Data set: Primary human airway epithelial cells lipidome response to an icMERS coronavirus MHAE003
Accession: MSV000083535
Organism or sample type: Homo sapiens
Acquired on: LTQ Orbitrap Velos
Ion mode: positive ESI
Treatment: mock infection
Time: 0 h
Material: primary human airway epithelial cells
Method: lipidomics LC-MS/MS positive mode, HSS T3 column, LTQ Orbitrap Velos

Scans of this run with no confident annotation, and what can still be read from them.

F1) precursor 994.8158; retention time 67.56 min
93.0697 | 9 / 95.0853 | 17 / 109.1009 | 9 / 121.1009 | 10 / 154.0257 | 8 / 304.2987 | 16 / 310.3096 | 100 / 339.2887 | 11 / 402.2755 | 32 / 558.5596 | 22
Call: C59H113NO8P+; most likely C59H112NO8P as [M+H]+. No structure assigned. (p = 0.76).
Peaks: 93.0697: C7H9+ | 95.0853: C7H11+ | 109.1009: C8H13+ | 121.1009: C9H13+ | 154.0257: C3H9NO4P+ | 304.2987: C21H38N+ | 310.3096: C20H40NO+ | 339.2887: C21H39O3+ | 558.5596: C38H72NO+
Candidates for C59H112NO8P [M+H]+, with the chance of each: CCCCCCC=CCCCCCCCCCC(=O)OC(COC=CCCCCCCC=CCCCCCCCC)COP(=O)(O)OCCNC(=O)CCCCCCCCCCCCCCCCC 0.30 | something else 0.70

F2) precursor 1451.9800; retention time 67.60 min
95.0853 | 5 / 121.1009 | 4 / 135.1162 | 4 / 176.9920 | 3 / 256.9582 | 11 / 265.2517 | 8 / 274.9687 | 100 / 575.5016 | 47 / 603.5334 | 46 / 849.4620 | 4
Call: C79H146NaO17P2+; most likely C79H146O17P2 as [M+Na]+. No structure assigned. (p = 0.79).
Peaks: 95.0853: C7H11+ | 256.9582: C3H8NaO8P2+ | 265.2517: C18H33O+ | 274.9687: C3H10NaO9P2+

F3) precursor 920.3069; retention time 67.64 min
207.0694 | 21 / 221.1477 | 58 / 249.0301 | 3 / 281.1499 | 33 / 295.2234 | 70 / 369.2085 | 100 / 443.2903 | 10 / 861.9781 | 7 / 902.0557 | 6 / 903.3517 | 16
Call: Best ion formula, uncertain: C39H54NO24+. A better scan would help confirm this. Some main peaks are unassigned, so the spectrum may be mixed.

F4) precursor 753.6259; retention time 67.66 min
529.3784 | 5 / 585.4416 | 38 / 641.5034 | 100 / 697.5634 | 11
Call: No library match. Ranked ion formulas (unconfirmed): C51H81N2O2+ 0.08. Neutral losses: C4H8 to 697.5634.

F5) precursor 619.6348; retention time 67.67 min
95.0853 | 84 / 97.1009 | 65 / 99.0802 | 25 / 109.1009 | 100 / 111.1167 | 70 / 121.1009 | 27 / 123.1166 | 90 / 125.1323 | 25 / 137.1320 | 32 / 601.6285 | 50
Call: C42H83O2+; most likely C42H82O2 as [M+H]+. No structure assigned. (p = 0.84).
Peaks: 95.0853: C7H11+ | 97.1009: C7H13+ | 99.0802: C6H11O+ | 109.1009: C8H13+ | 111.1167: C8H15+ | 121.1009: C9H13+ | 123.1166: C9H15+ | 125.1323: C9H17+ | 137.1320: C10H17+ | 601.6285: C42H81O+

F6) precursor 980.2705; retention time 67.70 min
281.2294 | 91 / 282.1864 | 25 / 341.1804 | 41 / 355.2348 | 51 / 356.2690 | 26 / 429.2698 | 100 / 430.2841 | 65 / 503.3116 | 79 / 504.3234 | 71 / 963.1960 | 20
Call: Reads as siloxane background ion. A better scan would help confirm this. (p = 0.93)

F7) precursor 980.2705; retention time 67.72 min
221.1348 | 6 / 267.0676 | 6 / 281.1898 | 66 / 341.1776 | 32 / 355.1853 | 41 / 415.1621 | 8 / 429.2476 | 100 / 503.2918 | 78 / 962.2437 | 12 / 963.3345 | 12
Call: Reads as siloxane background ion. A better scan would help confirm this. (p = 0.93)

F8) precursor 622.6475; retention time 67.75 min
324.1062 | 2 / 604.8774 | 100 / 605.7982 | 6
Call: Best ion formula, uncertain: C41H84NO2+. Some main peaks are unassigned, so the spectrum may be mixed.

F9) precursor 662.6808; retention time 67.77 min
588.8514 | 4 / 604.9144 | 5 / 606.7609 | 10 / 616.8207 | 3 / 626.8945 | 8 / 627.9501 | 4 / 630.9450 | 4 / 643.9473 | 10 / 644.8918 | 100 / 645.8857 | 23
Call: Best ion formula, uncertain: C44H88NO2+. A better scan would help confirm this.

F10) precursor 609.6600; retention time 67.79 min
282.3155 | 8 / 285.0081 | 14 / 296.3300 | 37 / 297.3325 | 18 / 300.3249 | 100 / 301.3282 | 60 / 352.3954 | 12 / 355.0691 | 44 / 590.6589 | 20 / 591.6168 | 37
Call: Reads as inorganic or metal-containing ion. A better scan would help confirm this. (p = 0.78)

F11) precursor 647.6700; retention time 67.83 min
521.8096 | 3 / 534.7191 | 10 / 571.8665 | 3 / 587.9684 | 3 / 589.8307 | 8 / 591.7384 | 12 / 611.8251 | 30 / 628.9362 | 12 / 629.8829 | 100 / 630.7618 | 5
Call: Best ion formula, uncertain: C44H87O2+. A better scan would help confirm this.

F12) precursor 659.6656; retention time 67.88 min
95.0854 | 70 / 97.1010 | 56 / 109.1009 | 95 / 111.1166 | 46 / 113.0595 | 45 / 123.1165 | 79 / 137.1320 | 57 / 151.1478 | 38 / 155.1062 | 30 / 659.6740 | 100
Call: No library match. Ranked ion formulas (unconfirmed): C45H87O2+ 0.80. If C45H87O2+: assigned ions: 155.1062 C9H15O2+, 151.1478 C11H19+, 137.1320 C10H17+, 123.1165 C9H15+, 113.0595 C6H9O2+, 111.1166 C8H15+, 109.1009 C8H13+, 97.1010 C7H13+, 95.0854 C7H11+.

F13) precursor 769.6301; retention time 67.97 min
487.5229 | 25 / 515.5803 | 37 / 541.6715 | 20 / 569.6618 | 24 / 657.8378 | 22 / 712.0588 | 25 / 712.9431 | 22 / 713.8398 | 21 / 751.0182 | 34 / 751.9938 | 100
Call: Best ion formula, uncertain: C47H86NaO6+. A better scan would help confirm this.

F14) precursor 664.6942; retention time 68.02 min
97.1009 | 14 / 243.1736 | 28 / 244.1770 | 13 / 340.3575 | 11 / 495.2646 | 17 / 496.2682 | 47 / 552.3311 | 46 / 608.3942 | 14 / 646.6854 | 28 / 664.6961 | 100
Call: Best ion formula, uncertain: C44H90NO2+. A better scan would help confirm this.

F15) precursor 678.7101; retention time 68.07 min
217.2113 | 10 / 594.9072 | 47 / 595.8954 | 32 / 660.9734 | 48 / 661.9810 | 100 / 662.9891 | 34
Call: Reads as inorganic or metal-containing ion. (p = 0.80)

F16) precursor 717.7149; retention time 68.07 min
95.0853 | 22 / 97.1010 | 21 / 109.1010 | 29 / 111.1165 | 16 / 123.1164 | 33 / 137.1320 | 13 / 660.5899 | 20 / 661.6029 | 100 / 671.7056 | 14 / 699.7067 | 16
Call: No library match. No formula scored well. Neutral losses: H2O to 699.7067. Small ions: 137.1320 C10H17+, 123.1164 C9H15+, 111.1165 C8H15+, 109.1010 C8H13+, 97.1010 C7H13+, 95.0853 C7H11+.

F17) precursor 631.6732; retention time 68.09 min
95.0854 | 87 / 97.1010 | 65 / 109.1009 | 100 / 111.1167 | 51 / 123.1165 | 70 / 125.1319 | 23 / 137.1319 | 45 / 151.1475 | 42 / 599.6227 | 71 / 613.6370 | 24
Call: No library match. No formula scored well. Small ions: 151.1475 C11H19+, 137.1319 C10H17+, 125.1319 C9H17+, 123.1165 C9H15+, 111.1167 C8H15+, 109.1009 C8H13+, 97.1010 C7H13+, 95.0854 C7H11+.

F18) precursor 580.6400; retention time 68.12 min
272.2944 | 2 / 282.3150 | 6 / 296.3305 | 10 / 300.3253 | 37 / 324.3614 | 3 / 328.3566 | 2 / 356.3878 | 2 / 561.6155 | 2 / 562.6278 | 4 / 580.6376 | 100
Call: C39H82NO+; most likely C39H81NO as [M+H]+. No structure assigned. Likely class: Organonitrogen compounds. (p = 0.74).
Peaks: 272.2944: C17H38NO+ | 282.3150: C19H40N+ | 296.3305: C20H42N+ | 300.3253: C19H42NO+ | 324.3614: C22H46N+ | 328.3566: C21H46NO+ | 356.3878: C23H50NO+ | 562.6278: C39H80N+ | 580.6376: precursor

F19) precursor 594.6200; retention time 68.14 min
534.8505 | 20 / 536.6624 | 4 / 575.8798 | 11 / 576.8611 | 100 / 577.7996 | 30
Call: Reads as inorganic or metal-containing ion. A better scan would help confirm this. (p = 0.78)

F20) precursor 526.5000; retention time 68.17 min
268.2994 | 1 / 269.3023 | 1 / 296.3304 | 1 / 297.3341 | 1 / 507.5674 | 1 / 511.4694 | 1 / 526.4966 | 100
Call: Reads as inorganic or metal-containing ion. A better scan would help confirm this. (p = 0.75)

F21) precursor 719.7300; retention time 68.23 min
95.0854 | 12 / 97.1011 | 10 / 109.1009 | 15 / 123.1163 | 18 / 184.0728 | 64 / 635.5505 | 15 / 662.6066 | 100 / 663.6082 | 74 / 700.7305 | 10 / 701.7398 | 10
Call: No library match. No formula scored well. Small ions: 123.1163 C9H15+, 109.1009 C8H13+, 97.1011 C7H13+, 95.0854 C7H11+.

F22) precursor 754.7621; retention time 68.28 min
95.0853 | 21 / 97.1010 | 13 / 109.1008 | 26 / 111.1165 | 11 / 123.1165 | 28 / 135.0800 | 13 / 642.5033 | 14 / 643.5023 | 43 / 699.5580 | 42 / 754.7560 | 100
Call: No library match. No formula scored well. Small ions: 123.1165 C9H15+, 111.1165 C8H15+, 109.1008 C8H13+, 97.1010 C7H13+, 95.0853 C7H11+.

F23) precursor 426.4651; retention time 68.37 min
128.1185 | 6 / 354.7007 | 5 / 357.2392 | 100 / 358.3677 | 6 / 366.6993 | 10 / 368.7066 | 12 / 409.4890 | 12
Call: Ion formula C28H60NO+; adduct and structure open. A better scan would help confirm this.

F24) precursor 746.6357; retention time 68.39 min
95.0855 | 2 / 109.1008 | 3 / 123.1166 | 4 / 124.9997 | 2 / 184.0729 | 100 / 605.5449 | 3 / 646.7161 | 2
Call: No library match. Ranked ion formulas (unconfirmed): C43H89NO6P+ 0.18.

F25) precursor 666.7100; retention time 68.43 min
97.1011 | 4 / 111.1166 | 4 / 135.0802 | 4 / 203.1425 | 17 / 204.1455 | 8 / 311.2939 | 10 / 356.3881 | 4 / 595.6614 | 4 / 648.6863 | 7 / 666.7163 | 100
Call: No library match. No formula scored well. Small ions: 111.1166 C8H15+, 97.1011 C7H13+.

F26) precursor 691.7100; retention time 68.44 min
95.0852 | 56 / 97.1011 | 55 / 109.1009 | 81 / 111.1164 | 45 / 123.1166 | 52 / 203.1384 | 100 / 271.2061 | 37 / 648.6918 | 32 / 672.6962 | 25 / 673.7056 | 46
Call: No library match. No formula scored well. Small ions: 123.1166 C9H15+, 111.1164 C8H15+, 109.1009 C8H13+, 97.1011 C7H13+, 95.0852 C7H11+.

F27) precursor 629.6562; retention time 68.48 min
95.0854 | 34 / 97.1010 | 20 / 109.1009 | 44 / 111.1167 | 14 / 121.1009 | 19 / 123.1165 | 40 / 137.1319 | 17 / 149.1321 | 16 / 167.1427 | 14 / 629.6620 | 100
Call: Best ion formula, uncertain: C44H85O+. (p = 0.77).
Peaks: 95.0854: C7H11+ | 97.1010: C7H13+ | 109.1009: C8H13+ | 111.1167: C8H15+ | 121.1009: C9H13+ | 123.1165: C9H15+ | 137.1319: C10H17+ | 149.1321: C11H17+ | 167.1427: C11H19O+ | 629.6620: precursor

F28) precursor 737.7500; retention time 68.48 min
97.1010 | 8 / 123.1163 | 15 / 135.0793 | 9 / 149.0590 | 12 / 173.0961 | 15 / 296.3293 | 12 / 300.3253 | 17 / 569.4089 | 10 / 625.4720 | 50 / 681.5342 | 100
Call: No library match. No formula scored well. Small ions: 123.1163 C9H15+, 97.1010 C7H13+.

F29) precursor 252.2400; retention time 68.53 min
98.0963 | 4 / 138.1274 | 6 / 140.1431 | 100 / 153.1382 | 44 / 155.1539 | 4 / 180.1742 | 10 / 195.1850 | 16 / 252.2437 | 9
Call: C15H30N3+; most likely C15H29N3 as [M+H]+. No structure assigned. (p = 0.76).
Peaks: 138.1274: C9H16N+ | 140.1431: C9H18N+ | 153.1382: C9H17N2+ | 180.1742: C12H22N+ | 195.1850: C12H23N2+ | 252.2437: precursor

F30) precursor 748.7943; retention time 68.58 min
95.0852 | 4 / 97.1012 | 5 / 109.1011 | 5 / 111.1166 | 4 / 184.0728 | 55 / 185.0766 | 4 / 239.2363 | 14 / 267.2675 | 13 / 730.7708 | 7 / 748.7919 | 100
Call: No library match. No formula scored well. Small ions: 111.1166 C8H15+, 109.1011 C8H13+, 97.1012 C7H13+, 95.0852 C7H11+.

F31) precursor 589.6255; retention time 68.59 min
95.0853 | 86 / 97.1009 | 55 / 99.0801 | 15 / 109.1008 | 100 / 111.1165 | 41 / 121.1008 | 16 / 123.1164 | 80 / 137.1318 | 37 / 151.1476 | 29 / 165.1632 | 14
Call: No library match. Ranked ion formulas (unconfirmed): C41H81O+ 0.87. Top candidate: [M+H]+ of C41H80O. If C41H81O+: main product ions: 165.1632 C12H21+, 151.1476 C11H19+, 137.1318 C10H17+, 123.1164 C9H15+, 121.1008 C9H13+, 111.1165 C8H15+, 109.1008 C8H13+, 99.0801 C6H11O+, 97.1009 C7H13+, 95.0853 C7H11+.

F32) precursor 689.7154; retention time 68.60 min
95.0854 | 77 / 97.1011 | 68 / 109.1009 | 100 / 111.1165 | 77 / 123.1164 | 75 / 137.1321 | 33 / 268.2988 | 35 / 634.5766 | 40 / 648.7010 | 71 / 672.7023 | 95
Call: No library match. No formula scored well. Small ions: 137.1321 C10H17+, 123.1164 C9H15+, 111.1165 C8H15+, 109.1009 C8H13+, 97.1011 C7H13+, 95.0854 C7H11+.

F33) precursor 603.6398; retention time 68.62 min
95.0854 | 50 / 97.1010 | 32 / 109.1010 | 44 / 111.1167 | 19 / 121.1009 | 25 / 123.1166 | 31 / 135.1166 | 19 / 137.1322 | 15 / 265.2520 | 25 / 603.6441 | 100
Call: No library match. Ranked ion formulas (unconfirmed): C42H83O+ 0.74. Top candidate: [M+H]+ of C42H82O. If C42H83O+: peaks explained: 265.2520 C18H33O+, 137.1322 C10H17+, 135.1166 C10H15+, 123.1166 C9H15+, 121.1009 C9H13+, 111.1167 C8H15+, 109.1010 C8H13+, 97.1010 C7H13+, 95.0854 C7H11+.

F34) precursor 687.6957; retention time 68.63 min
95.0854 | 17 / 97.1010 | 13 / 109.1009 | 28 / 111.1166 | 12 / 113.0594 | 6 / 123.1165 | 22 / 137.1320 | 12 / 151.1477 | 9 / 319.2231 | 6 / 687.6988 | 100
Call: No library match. Ranked ion formulas (unconfirmed): C47H91O2+ 0.46. Small ions: 151.1477 C11H19+, 137.1320 C10H17+, 123.1165 C9H15+, 111.1166 C8H15+, 109.1009 C8H13+, 97.1010 C7H13+, 95.0854 C7H11+.
